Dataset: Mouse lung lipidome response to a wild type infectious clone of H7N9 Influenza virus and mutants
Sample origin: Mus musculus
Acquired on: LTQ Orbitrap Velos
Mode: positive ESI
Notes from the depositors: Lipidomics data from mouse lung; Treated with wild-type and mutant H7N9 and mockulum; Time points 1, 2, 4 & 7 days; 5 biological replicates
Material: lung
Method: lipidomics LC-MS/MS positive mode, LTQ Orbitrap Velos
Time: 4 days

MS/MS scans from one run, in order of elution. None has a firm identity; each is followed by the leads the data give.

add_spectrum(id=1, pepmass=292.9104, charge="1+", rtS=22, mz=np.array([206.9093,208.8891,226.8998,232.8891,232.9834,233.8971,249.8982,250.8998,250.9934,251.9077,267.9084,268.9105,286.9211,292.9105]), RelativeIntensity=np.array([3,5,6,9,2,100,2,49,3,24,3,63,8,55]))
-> Likely inorganic or metal-containing ion.

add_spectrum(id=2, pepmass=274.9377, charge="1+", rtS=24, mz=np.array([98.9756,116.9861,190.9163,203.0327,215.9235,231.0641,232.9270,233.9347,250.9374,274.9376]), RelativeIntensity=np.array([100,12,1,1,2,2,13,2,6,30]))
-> Likely inorganic or metal-containing ion.

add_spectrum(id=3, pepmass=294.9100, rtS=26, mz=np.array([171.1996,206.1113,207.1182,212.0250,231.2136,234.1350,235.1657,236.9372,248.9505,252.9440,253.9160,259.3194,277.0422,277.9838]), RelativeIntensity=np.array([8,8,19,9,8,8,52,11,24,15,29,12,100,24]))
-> Likely inorganic or metal-containing ion. A better scan would help confirm this.

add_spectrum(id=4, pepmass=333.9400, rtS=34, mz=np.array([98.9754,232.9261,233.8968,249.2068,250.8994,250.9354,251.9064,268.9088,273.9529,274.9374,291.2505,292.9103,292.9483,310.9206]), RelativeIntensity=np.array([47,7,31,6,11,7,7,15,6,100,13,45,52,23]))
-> Likely inorganic or metal-containing ion.

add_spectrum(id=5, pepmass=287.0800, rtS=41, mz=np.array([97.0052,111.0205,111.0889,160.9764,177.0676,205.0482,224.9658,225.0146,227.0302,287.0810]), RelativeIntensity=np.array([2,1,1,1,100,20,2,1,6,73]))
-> Candidate ion formulas, none certain: C9H21O6P2+ (score 0.21, explains 57%).

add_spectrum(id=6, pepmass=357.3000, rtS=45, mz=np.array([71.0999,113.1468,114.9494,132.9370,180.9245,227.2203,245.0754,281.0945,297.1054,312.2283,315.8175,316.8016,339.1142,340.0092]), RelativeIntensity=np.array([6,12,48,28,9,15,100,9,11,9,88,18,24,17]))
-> Ion formula probably C21H41O4+. A better scan would help confirm this. Some main peaks are unassigned, so the spectrum may be mixed.

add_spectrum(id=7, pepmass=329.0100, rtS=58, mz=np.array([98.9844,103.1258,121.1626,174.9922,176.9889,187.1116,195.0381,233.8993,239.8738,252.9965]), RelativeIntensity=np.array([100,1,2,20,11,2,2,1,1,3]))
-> Likely inorganic or metal-containing ion. A better scan would help confirm this.

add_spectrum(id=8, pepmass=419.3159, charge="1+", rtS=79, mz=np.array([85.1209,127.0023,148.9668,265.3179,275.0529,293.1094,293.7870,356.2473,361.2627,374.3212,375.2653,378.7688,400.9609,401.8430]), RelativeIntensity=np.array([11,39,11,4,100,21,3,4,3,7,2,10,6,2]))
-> Ion formula probably C26H43O4+. A better scan would help confirm this. Some main peaks are unassigned, so the spectrum may be mixed.
